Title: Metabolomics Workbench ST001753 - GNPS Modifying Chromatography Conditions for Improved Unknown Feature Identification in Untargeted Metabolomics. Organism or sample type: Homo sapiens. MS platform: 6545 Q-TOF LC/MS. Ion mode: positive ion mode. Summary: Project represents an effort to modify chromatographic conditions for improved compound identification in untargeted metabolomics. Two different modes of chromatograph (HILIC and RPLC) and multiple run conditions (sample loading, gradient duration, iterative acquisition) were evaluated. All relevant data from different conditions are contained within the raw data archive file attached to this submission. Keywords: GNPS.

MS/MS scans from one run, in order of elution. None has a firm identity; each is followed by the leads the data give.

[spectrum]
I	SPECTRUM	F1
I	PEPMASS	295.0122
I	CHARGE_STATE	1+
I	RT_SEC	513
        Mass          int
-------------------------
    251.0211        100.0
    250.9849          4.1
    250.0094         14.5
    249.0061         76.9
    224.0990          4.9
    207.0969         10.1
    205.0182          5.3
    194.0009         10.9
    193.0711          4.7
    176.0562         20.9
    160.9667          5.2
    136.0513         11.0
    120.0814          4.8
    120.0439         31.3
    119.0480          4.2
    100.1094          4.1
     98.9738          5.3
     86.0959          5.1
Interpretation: Precursor loses CO2 to 251.0211, CH2O2 to 249.0061. Fragments with one fitting formula: 86.0959 C5H12N+.

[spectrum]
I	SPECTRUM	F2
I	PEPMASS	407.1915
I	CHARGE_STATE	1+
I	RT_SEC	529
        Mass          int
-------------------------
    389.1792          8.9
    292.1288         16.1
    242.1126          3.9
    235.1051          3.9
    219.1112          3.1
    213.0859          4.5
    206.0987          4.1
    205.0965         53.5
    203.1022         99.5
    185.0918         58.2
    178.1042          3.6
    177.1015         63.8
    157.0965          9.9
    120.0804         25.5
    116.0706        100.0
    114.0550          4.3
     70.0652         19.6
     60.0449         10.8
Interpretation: Fragments with one fitting formula: 120.0804 C8H10N+, 116.0706 C5H10NO2+, 70.0652 C4H8N+, 60.0449 C2H6NO+. Candidate ion formulas, none certain: C19H27N4O6+ 0.21.

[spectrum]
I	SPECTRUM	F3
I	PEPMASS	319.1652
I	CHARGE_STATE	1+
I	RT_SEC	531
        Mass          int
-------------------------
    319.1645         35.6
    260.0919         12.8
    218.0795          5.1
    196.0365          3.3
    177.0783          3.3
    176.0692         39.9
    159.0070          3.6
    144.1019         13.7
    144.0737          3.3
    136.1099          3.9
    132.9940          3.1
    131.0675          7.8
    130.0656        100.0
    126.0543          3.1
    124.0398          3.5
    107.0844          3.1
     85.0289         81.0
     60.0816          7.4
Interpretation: [M+H]+ of C17H22N2O4; best candidate, uncertain: C[N+](C)(C)CC(CC(=O)[O-])OC(=O)Cc1c[nH]c2ccccc12.
Peak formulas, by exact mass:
60.0816 = C3H10N+
85.0289 = C4H5O2+
130.0656 = C9H8N+
144.1019 = C7H14NO2+
176.0692 = C10H10NO2+
218.0795 = C12H12NO3+
260.0919 = C14H14NO4+ (C3H9N lost)
319.1645 = precursor
Structure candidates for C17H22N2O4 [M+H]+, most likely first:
60% C[N+](C)(C)CC(CC(=O)[O-])OC(=O)Cc1c[nH]c2ccccc12
40% none of these

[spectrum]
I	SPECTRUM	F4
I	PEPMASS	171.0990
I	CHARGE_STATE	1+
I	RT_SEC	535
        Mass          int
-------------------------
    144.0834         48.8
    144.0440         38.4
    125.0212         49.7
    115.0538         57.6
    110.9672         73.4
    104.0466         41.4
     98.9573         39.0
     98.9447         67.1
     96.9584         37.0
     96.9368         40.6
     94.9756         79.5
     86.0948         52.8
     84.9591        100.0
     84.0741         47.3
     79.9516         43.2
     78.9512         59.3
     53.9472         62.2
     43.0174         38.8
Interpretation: No confident match or formula.

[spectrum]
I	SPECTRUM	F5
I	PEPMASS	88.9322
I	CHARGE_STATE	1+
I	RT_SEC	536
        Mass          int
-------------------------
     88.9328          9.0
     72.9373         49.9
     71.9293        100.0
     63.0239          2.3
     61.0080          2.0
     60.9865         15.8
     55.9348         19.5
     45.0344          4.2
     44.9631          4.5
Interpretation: Reads as inorganic or metal-containing ion.

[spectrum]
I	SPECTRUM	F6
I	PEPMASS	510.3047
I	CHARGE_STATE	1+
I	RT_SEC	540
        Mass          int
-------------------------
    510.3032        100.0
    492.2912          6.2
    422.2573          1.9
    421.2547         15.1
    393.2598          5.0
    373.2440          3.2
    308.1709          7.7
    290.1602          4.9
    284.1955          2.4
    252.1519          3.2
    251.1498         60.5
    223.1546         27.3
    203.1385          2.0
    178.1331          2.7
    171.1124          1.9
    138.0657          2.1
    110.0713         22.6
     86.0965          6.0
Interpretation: [M+H]+ of C23H39N7O6; a weak lead is CC(C)CC(NC(=O)CNC(=O)C(CC(C)C)NC(=O)C(N)Cc1cnc[nH]1)C(=O)NC(C)C(=O)O or something close to it. Likely class: Polypeptides.
Peak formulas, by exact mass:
86.0965 = C5H12N+
110.0713 = C5H8N3+
178.1331 = C10H16N3+
308.1709 = C14H22N5O3+
373.2440 = C17H33N4O5+
393.2598 = C19H33N6O3+
421.2547 = C20H33N6O4+ (C3H7NO2 lost)
492.2912 = C23H38N7O5+ (H2O lost)
510.3032 = precursor
Structure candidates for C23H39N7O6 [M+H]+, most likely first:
22% CC(C)CC(NC(=O)CNC(=O)C(CC(C)C)NC(=O)C(N)Cc1cnc[nH]1)C(=O)NC(C)C(=O)O
3% CCC(C)C(NC(=O)C(N)Cc1cnc[nH]1)C(=O)NCC(=O)NC(CC(C)C)C(=O)NC(C)C(=O)O (in silico)
75% none of these

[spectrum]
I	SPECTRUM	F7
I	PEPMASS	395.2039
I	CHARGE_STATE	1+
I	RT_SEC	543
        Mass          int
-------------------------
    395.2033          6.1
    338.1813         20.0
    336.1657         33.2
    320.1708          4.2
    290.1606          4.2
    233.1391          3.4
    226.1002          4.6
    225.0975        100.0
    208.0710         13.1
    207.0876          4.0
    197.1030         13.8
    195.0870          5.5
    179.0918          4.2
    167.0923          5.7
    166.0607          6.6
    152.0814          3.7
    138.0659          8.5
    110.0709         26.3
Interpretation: C17H27N6O5+; most likely C17H26N6O5 as [M+H]+. No structure assigned.
Peak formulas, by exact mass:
110.0709 = C5H8N3+
138.0659 = C6H8N3O+
166.0607 = C7H8N3O2+
167.0923 = C7H11N4O+
195.0870 = C8H11N4O2+
197.1030 = C8H13N4O2+
207.0876 = C9H11N4O2+
208.0710 = C9H10N3O3+
225.0975 = C9H13N4O3+
290.1606 = C14H20N5O2+
320.1708 = C15H22N5O3+ (C2H5NO2 lost)
336.1657 = C15H22N5O4+ (C2H5NO lost)
338.1813 = C15H24N5O4+ (C2H3NO lost)
395.2033 = precursor

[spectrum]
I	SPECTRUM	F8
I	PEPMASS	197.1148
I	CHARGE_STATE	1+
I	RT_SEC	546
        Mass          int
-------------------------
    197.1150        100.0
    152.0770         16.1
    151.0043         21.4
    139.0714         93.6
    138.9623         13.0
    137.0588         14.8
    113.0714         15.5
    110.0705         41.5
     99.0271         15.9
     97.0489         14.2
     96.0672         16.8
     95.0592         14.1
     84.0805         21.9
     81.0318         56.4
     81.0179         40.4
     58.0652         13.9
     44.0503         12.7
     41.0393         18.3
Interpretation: Fragments with one fitting formula: 110.0705 C5H8N3+, 58.0652 C3H8N+, 44.0503 C2H6N+, 41.0393 C3H5+. Candidate ion formulas, none certain: C7H13N6O+ 0.10.

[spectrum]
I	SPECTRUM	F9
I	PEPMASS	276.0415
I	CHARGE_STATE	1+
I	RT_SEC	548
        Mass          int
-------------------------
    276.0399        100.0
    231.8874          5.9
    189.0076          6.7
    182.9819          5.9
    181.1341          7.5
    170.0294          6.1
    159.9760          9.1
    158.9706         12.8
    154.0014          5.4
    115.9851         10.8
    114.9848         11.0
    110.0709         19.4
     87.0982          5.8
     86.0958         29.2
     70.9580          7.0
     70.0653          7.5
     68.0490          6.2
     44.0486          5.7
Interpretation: Composition C10H11N3NaO3S+; not identified further. Another ion of the same compound would help confirm this.

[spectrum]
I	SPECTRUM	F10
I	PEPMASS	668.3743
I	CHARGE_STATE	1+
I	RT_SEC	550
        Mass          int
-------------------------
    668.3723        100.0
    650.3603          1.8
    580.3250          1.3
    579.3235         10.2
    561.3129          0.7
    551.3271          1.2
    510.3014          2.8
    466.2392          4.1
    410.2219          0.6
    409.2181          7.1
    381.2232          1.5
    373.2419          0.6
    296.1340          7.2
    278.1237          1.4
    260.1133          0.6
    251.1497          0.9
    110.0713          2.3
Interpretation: C29H50N9O9+; most likely C29H49N9O9 as [M+H]+. No structure assigned. Likely class: Polypeptides.
Peak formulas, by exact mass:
110.0713 = C5H8N3+
466.2392 = C20H32N7O6+
551.3271 = C25H43N8O6+
561.3129 = C26H41N8O6+
579.3235 = C26H43N8O7+ (C3H7NO2 lost)
650.3603 = C29H48N9O8+ (H2O lost)
668.3723 = precursor

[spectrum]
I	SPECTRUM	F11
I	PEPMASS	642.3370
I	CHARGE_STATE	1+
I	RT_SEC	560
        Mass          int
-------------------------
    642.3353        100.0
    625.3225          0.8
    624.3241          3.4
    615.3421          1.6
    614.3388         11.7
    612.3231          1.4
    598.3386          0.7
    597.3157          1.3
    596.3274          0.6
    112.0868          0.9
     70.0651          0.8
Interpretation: Precursor loses H2O to 624.3241, CO to 614.3388, CH2O to 612.3231, CH3NO to 597.3157. Fragments with one fitting formula: 70.0651 C4H8N+. Candidate ion formulas, none certain: C34H48N3O9+ 0.16.

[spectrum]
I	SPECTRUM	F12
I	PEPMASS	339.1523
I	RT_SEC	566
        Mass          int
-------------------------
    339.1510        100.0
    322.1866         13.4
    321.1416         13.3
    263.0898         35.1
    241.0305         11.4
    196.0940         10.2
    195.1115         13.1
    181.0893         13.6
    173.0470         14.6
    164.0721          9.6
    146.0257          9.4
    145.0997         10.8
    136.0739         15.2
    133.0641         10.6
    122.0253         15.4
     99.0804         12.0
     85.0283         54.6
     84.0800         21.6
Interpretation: Precursor loses H2O to 321.1416, C8H13NO5 to 136.0739. Fragments with one fitting formula: 85.0283 C4H5O2+, 84.0800 C5H10N+.

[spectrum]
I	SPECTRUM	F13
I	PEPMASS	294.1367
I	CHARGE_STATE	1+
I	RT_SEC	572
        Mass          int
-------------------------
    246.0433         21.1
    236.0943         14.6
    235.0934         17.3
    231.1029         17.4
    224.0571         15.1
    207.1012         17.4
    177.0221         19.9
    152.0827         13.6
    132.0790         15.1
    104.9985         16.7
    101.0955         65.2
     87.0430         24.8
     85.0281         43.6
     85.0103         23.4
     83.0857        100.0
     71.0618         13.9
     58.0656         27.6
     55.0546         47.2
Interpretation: Fragments with one fitting formula: 87.0430 C4H7O2+, 85.0281 C4H5O2+, 83.0857 C6H11+, 58.0656 C3H8N+, 55.0546 C4H7+. Candidate ion formulas, none certain: C12H24NO5S+ 0.34.

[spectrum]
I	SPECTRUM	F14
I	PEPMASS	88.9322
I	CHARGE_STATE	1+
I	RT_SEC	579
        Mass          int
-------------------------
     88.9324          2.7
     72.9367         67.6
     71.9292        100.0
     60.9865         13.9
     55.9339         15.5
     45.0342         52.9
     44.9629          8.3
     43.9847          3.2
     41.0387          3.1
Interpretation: Reads as inorganic or metal-containing ion.

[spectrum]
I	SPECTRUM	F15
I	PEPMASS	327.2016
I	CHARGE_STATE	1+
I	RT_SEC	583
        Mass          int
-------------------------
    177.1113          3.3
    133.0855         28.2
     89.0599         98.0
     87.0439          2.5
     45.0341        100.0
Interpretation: Likely heptaethylene glycol, OCCOCCOCCOCCOCCOCCOCCO or a close isomer (C14H30O8, [M+H]+). Likely class: Organooxygen compounds.
Peak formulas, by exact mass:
45.0341 = C2H5O+
89.0599 = C4H9O2+
133.0855 = C6H13O3+
Structure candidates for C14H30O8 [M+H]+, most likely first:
46% heptaethylene glycol, OCCOCCOCCOCCOCCOCCOCCO
54% none of these

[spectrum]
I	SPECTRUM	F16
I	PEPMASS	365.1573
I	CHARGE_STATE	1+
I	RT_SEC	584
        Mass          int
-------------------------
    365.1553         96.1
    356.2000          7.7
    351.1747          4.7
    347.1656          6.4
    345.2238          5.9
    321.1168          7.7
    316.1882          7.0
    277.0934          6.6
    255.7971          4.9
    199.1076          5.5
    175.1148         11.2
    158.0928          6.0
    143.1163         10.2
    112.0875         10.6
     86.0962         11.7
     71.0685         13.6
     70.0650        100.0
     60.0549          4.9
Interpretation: Fragments with one fitting formula: 86.0962 C5H12N+, 70.0650 C4H8N+.

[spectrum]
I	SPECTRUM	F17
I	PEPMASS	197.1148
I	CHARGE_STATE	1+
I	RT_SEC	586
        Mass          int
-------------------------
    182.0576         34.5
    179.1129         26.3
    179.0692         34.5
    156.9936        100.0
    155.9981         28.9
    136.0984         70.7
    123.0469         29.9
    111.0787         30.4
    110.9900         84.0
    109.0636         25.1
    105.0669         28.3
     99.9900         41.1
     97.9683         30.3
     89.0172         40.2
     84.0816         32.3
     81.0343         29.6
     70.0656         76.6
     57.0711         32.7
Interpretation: No confident match or formula.

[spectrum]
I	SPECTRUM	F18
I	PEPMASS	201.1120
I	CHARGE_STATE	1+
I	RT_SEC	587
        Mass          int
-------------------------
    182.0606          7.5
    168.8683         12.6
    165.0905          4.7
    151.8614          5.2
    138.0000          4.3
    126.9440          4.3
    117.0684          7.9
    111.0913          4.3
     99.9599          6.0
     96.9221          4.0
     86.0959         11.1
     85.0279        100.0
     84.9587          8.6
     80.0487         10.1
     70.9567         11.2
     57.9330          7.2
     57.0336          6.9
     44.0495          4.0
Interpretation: Fragments with one fitting formula: 85.0279 C4H5O2+, 80.0487 C5H6N+, 57.0336 C3H5O+.

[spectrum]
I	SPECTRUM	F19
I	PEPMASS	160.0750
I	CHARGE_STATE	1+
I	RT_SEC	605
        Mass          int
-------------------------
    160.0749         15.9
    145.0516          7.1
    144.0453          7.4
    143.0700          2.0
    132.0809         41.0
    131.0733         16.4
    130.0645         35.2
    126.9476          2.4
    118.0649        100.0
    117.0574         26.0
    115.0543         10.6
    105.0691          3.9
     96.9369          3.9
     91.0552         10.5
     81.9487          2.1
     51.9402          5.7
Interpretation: Likely Indole-3-acetaldehyde, O=CCc1c[nH]c2ccccc12 or a close isomer (C10H9NO, [M+H]+). Likely class: Indoles and derivatives.
Peak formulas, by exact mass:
115.0543 = C9H7+ (CH3NO lost)
117.0574 = C8H7N+•
118.0649 = C8H8N+ (C2H2O lost)
130.0645 = C9H8N+ (CH2O lost)
131.0733 = C9H9N+•
132.0809 = C9H10N+ (CO lost)
160.0749 = precursor
Structure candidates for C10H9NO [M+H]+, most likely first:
38% Indole-3-acetaldehyde, O=CCc1c[nH]c2ccccc12
62% none of these

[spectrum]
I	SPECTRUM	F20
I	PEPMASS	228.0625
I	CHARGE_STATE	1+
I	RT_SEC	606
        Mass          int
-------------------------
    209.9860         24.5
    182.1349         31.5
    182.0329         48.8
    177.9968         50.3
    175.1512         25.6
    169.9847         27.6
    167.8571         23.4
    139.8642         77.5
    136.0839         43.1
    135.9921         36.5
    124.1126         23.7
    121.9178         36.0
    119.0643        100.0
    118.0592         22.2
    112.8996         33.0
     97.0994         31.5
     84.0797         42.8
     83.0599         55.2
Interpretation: Best ion formula, uncertain: C11H11NNaO3+. Another ion of the same compound would help confirm this. Much of the strong signal is not assigned to this ion.

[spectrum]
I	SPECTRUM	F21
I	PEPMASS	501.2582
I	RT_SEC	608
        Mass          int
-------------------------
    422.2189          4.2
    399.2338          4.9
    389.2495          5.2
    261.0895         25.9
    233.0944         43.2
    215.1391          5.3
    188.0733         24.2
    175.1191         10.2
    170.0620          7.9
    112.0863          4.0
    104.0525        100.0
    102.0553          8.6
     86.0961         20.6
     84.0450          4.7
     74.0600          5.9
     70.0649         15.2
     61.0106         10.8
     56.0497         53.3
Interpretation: Fragments with one fitting formula: 102.0553 C4H8NO2+, 86.0961 C5H12N+, 74.0600 C3H8NO+, 70.0649 C4H8N+, 56.0497 C3H6N+.

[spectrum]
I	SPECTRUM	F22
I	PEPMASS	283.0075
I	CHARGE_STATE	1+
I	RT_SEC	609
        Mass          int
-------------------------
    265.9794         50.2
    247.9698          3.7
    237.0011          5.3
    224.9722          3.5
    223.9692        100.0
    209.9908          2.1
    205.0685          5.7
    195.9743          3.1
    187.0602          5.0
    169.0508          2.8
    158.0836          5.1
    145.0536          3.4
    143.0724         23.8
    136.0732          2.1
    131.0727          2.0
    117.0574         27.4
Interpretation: [M+H]+ of C11H11BrN2O2; a weak lead is 5-Bromo-tryptophan, NC(Cc1c[nH]c2ccc(Br)cc12)C(=O)O or something close to it. Likely class: Indoles and derivatives.
Peak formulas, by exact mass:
117.0574 = C8H7N+•
143.0724 = C10H9N+•
223.9692 = C9H7BrNO+ (C2H5NO lost)
237.0011 = C10H10BrN2+ (CH2O2 lost)
265.9794 = C11H9BrNO2+ (NH3 lost)
Structure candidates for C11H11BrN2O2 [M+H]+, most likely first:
22% 5-Bromo-tryptophan, NC(Cc1c[nH]c2ccc(Br)cc12)C(=O)O
18% 2-amino-3-(6-bromo-1H-indol-3-yl)propanoic acid, NC(Cc1c[nH]c2cc(Br)ccc12)C(=O)O
60% none of these

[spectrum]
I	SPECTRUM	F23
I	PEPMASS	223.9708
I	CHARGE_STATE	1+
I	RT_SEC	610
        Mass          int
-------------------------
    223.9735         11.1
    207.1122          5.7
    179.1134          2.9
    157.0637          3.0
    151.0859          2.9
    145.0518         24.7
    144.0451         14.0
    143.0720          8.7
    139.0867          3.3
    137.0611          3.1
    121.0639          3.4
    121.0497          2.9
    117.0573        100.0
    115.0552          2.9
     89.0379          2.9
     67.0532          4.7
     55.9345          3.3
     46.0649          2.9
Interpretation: C9H7BrNO+; most likely C9H6BrNO as [M+H]+. No structure assigned. This spectrum alone may not be enough to confirm it.
Peak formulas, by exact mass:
117.0573 = C8H7N+•
144.0451 = C9H6NO+ (HBr lost)
145.0518 = C9H7NO+•

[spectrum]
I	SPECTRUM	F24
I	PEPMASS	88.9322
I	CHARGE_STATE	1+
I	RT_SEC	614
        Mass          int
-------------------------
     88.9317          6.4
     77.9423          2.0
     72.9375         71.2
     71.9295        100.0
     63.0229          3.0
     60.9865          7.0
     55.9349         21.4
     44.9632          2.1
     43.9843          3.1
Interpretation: Reads as inorganic or metal-containing ion.

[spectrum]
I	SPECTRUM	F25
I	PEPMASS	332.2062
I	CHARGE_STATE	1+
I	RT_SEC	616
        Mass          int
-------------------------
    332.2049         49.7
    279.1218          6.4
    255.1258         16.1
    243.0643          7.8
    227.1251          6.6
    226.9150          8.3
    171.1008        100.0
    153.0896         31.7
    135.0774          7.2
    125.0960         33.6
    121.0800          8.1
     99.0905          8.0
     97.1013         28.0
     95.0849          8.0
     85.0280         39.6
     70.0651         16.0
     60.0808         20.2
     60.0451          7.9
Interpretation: Likely the lipid CAR 9:1;O2 (C16H29NO6, [M+H]+).
Peak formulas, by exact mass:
60.0451 = C2H6NO+
60.0808 = C3H10N+
70.0651 = C4H8N+
85.0280 = C4H5O2+
95.0849 = C7H11+
97.1013 = C7H13+
125.0960 = C8H13O+
171.1008 = C9H15O3+
332.2049 = precursor
